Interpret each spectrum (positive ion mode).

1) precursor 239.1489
89.060/100[C4H9O2+ (piece *CCOCCO)]  133.086/45[C6H13O3+ (piece *CCOCCOCCO)]  117.960/28  239.148/16[C10H23O6+ precursor]  210.922/10  192.911/10  221.154/10  57.071/6[C4H9+]  179.107/6  67.055/5[C5H7+]
Interpretation: [M+H]+ of C10H22O6, probably pentaethylene glycol, OCCOCCOCCOCCOCCO. Likely class: Organooxygen compounds. tR 5.2 min.
Possible structures for C10H22O6 [M+H]+ (probability): pentaethylene glycol, OCCOCCOCCOCCOCCO (0.86); other (0.14)

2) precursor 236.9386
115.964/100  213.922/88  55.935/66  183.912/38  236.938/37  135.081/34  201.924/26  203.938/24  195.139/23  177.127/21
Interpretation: Likely inorganic or metal-containing ion. tR 5.2 min.

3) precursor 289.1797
289.180/100[C18H25O3+ precursor]  243.174/88[C17H23O+]  131.086/33[C10H11+]  225.163/30  237.909/27  228.151/23[C16H20O+•]  84.960/19  187.112/19[C13H15O+]  173.133/16[C13H17+]  105.070/16[C8H9+]
Interpretation: C18H25O3+; most likely C18H24O3 as [M+H]+. No structure assigned. tR 5.2 min.
Possible structures for C18H24O3 [M+H]+ (probability): C=CC1(C)CC(C2(C)C3=C(CCC3=O)CCC2C)OC1=O (0.04); CC1(C)C2CCC3CCCC4C(C=O)C(C(=O)O)=C(C2)C341 (0.03); CC1CCC2C3=C1C(=O)OC3C1(C)CC(=O)CC1CC2C (0.03); other (0.90)

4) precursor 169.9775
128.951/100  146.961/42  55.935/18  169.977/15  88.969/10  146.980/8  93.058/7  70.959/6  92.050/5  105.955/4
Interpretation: Likely inorganic or metal-containing ion. tR 5.2 min.

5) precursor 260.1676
260.168/100[C13H26NO2S+ precursor]  243.141/37[C13H23O2S+]  156.175/33[C10H22N+]  58.996/23[C2H3S+]  172.943/21  81.070/21[C6H9+]  87.027/20[C4H7S+]  195.959/20  95.086/19[C7H11+]  69.070/18[C5H9+]
Interpretation: [M+H]+ of C13H25NO2S; best candidate, uncertain: 2-nonyl-1,3-thiazolidine-4-carboxylic acid, CCCCCCCCCC1NC(C(=O)O)CS1. Likely class: Carboxylic acids and derivatives. tR 5.2 min.
Possible structures for C13H25NO2S [M+H]+ (probability): 2-nonyl-1,3-thiazolidine-4-carboxylic acid, CCCCCCCCCC1NC(C(=O)O)CS1 (0.55); other (0.45)

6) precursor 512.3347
104.107/100[C5H14NO+]  184.073/99[C5H15NO4P+]  86.097/51[C5H12N+]  512.335/47[C24H51NO8P+ precursor]  125.000/26[C2H6O4P+]  60.082/15[C3H10N+]  494.324/8[C24H49NO7P+]  71.074/6  98.984/3  69.071/2
Interpretation: Tentatively the lipid LPC 16:0;O (C24H50NO8P, [M+H]+). tR 5.2 min.

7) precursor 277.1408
277.141/100[C14H22NaO4+ precursor]  259.131/16[C14H20NaO3+]  231.175/13  109.065/8[C7H9O+]  81.070/8[C6H9+]  123.080/7[C8H11O+]  121.101/7[C9H13+]  95.086/6[C7H11+]  56.966/5  105.070/4[C8H9+]
Interpretation: Ion formula probably C14H22NaO4+. tR 5.3 min.

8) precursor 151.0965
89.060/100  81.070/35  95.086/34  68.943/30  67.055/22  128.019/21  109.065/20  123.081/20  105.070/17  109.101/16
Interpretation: [M+H]+ of C6H14O4, probably Triethylene glycol, OCCOCCOCCO. tR 5.3 min.

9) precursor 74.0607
74.061/100[C3H8NO+ precursor]  56.050/43[C3H6N+]  57.034/17[C3H5O+]  70.315/2  57.071/1
Interpretation: Ion formula probably C3H8NO+. tR 5.3 min.
Possible structures for C3H7NO [M+H]+ (probability): 2-aminoprop-2-en-1-ol, C=C(N)CO (0.15); N-Methylacetamide, CNC(C)=O (0.11); Propanamide, CCC(N)=O (0.09); 3-aminoprop-2-en-1-ol, NC=CCO (0.08); Aminoacetone, CC(=O)CN (0.07); other (0.50)

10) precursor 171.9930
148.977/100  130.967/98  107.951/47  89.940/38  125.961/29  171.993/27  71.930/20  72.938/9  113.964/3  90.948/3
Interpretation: Likely inorganic or metal-containing ion. tR 5.3 min.

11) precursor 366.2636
85.029/100[C4H5O2+]  366.263/72[C21H36NO4+ precursor]  60.082/17[C3H10N+]  67.055/8[C5H7+]  93.070/7[C7H9+]  81.071/7[C6H9+]  95.086/6[C7H11+]  138.055/5[C7H8NO2+]  121.101/5[C9H13+]  79.055/5[C6H7+]
Interpretation: Tentatively the lipid CAR 14:3 (C21H35NO4, [M+H]+). tR 5.3 min.

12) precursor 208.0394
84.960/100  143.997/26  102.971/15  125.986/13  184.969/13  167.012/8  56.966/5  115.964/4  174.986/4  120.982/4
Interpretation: Likely calcium adduct ion: CaC7H10N3O2+. tR 5.3 min.

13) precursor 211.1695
95.086/100[C7H11+]  81.070/72[C6H9+]  109.102/61[C8H13+]  67.055/61[C5H7+]  175.148/54[C13H19+]  55.055/49[C4H7+]  83.086/48[C6H11+]  69.070/42[C5H9+]  133.101/29[C10H13+]  119.086/28
Interpretation: Probably FA 13:1;O, C13H24O3, as [M+H-H2O]+. tR 5.3 min.

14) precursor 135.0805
107.086/100[C8H11+]  135.080/32[C9H11O+ precursor]  79.055/24[C6H7+]  91.055/21[C7H7+]  69.998/19  69.994/16  107.049/13[C7H7O+]  105.070/9[C8H9+]  109.065/6[C7H9O+]  106.110/6
Interpretation: C9H11O+; most likely C9H10O as [M+H]+. No structure assigned. tR 5.3 min.
Possible structures for C9H10O [M+H]+ (probability): 3,4-Dimethylbenzaldehyde, Cc1ccc(C=O)cc1C (0.15); 2,4-Dimethylbenzaldehyde, Cc1ccc(C=O)c(C)c1 (0.07); 3,5-Dimethylbenzaldehyde, Cc1cc(C)cc(C=O)c1 (0.04); other (0.74)

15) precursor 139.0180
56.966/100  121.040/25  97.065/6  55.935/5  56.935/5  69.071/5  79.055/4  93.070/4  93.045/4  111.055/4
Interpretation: Likely calcium adduct ion: CaC4H7N2O+. This scan alone may not settle the call. tR 5.3 min.

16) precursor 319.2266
319.227/100[C20H31O3+ precursor]  273.221/73[C19H29O+]  301.215/40  255.210/34  133.101/29[C10H13+]  123.117/29[C9H15+]  109.101/27[C8H13+]  81.070/22[C6H9+]  93.070/12[C7H9+]  147.117/11[C11H15+]
Interpretation: C20H31O3+; most likely C20H30O3 as [M+H]+. No structure assigned. Likely class: Prenol lipids. tR 5.3 min.
Possible structures (probability): Isosteviol, CC12CCC3C(CCC4C(C)(C(=O)O)CCCC34C)(CC1=O)C2 as [M+H]+ (0.12); Steviol, C=C1CC23CCC4C(C)(C(=O)O)CCCC4(C)C2CCC1(O)C3 as [M+H]+ (0.09); C=C1CCC2C(C)(C(=O)O)CCCC2(C)C1CCC(=CCO)CO as [M+H-H2O]+ (0.07); CC(C)C1=CC2(O)CCC3C(C)(C)CCCC34C(=O)OC24CC1 as [M+H]+ (0.05); other (0.67)

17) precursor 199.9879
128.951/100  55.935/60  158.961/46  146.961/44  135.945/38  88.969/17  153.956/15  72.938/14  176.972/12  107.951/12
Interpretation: Likely inorganic or metal-containing ion. tR 5.3 min.

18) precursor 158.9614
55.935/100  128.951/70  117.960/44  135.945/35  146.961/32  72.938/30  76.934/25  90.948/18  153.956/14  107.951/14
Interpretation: Likely inorganic or metal-containing ion. tR 5.3 min.

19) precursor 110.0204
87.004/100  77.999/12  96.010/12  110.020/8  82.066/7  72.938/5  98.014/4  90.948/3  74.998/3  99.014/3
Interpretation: Likely magnesium adduct ion: MgC2H4N3O+. This scan alone may not settle the call. tR 5.4 min.

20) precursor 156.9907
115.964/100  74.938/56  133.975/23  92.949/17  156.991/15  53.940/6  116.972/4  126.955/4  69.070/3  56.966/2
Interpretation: Likely inorganic or metal-containing ion. tR 5.4 min.

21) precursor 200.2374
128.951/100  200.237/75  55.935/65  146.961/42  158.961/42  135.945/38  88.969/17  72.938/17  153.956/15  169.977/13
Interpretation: Ion formula C13H30N+; adduct and structure open. This scan alone may not settle the call. Some main peaks are unassigned, so the spectrum may be mixed. tR 5.4 min.

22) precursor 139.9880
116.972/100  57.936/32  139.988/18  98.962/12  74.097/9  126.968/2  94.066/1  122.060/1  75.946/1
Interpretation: Likely inorganic or metal-containing ion. This scan alone may not settle the call. tR 5.4 min.

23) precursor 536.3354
184.074/100[C5H15NO4P+]  104.107/89[C5H14NO+]  518.324/45[C26H49NO7P+]  86.097/43[C5H12N+]  125.000/26[C2H6O4P+]  60.081/14[C3H10N+]  71.074/6  500.313/3  93.070/2  518.246/2
Interpretation: Tentatively the lipid LPC 18:2;O (C26H50NO8P, [M+H]+). tR 5.4 min.

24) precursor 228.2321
228.232/100[C14H30NO+ precursor]  95.086/44[C7H11+]  60.045/30[C2H6NO+]  67.055/24[C5H7+]  109.101/24[C8H13+]  81.070/23[C6H9+]  175.148/22  83.086/14[C6H11+]  55.055/14[C4H7+]  57.071/14[C4H9+]
Interpretation: C14H30NO+; most likely C14H29NO as [M+H]+. No structure assigned. tR 5.4 min.
Possible structures for C14H29NO [M+H]+ (probability): Tetradecanamide, CCCCCCCCCCCCCC(N)=O (0.14); N-dodecylacetamide, CCCCCCCCCCCCNC(C)=O (0.07); other (0.79)

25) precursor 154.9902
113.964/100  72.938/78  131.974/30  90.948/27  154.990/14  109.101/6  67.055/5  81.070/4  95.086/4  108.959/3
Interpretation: Likely inorganic or metal-containing ion. tR 5.4 min.

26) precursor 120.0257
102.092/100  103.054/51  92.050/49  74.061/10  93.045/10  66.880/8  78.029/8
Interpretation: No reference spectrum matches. No formula scored well. tR 5.5 min.

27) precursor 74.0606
74.061/100[C3H8NO+ precursor]  56.050/46[C3H6N+]  57.034/17[C3H5O+]  70.600/2  57.071/1  70.066/1
Interpretation: Ion formula probably C3H8NO+. tR 5.5 min.
Possible structures for C3H7NO [M+H]+ (probability): 2-aminoprop-2-en-1-ol, C=C(N)CO (0.15); N-Methylacetamide, CNC(C)=O (0.11); Propanamide, CCC(N)=O (0.09); 3-aminoprop-2-en-1-ol, NC=CCO (0.08); Aminoacetone, CC(=O)CN (0.07); other (0.50)

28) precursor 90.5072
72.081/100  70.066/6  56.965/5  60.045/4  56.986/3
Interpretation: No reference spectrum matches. No formula scored well. tR 5.5 min.

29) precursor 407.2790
353.247/100[C24H33O2+]  371.258/48[C24H35O3+]  95.086/29[C7H11+]  389.268/29[C24H37O4+]  335.236/29  81.070/29[C6H9+]  107.086/22[C8H11+]  159.117/21[C12H15+]  135.117/19[C10H15+]  157.101/17[C12H13+]
Interpretation: C24H39O5+; most likely C24H38O5 as [M+H]+. No structure assigned. Likely class: Steroids and steroid derivatives. tR 5.5 min.
Possible structures for C24H38O5 [M+H]+ (probability): CC(CCC(=O)O)C1CCC2C3C(=O)C(O)C4CC(O)CCC4(C)C3CCC12C (0.05); 3alpha,12beta-Dihydroxy-11-oxo-5beta-cholan-24-oic Acid, CC(CCC(=O)O)C1CCC2C3CCC4CC(O)CCC4(C)C3C(=O)C(O)C12C (0.04); CC(CCC(=O)O)C1CCC2C3C(=O)CC4CC(O)CCC4(C)C3C(O)CC12C (0.03); CC12CCC(O)CC1C(=O)CC1C2CCC2(C)C(C(CO)CCC(=O)O)CCC12 (in silico) (0.03); other (0.85)

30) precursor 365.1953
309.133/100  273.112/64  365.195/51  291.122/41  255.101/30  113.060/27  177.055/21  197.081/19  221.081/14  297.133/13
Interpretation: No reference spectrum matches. No formula scored well. Precursor loses C4H8 to 309.133, C5H8 to 297.133. Fragments with one fitting formula: 113.060 C6H9O2+. tR 5.6 min.

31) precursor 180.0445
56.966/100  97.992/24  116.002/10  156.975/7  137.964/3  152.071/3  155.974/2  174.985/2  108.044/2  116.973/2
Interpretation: Likely calcium adduct ion: CaC6H10N3O+. tR 5.6 min.

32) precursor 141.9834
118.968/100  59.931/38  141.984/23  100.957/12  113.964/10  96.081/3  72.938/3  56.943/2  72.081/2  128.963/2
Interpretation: Likely inorganic or metal-containing ion. This scan alone may not settle the call. tR 5.6 min.

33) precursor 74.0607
74.061/100[C3H8NO+ precursor]  56.050/44[C3H6N+]  57.034/18[C3H5O+]  57.071/2
Interpretation: Ion formula probably C3H8NO+. tR 5.6 min.
Possible structures for C3H7NO [M+H]+ (probability): 2-aminoprop-2-en-1-ol, C=C(N)CO (0.15); N-Methylacetamide, CNC(C)=O (0.11); Propanamide, CCC(N)=O (0.09); 3-aminoprop-2-en-1-ol, NC=CCO (0.08); Aminoacetone, CC(=O)CN (0.07); other (0.50)

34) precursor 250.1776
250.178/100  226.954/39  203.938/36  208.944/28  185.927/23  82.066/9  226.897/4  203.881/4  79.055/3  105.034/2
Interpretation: Likely inorganic or metal-containing ion. tR 5.6 min.

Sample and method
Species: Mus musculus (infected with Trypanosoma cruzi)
MS platform: Q Exactive
Preparation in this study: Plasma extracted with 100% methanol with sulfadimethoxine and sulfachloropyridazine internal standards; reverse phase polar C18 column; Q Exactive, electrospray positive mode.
Sample metadata: material: blood plasma; method: polar C18, positive mode, Q Exactive; latitude and longitude as deposited: 35.19 N, 97.44 W; treatment: benznidazole; extract: methanol (100%); health: acute Chagas disease
Title: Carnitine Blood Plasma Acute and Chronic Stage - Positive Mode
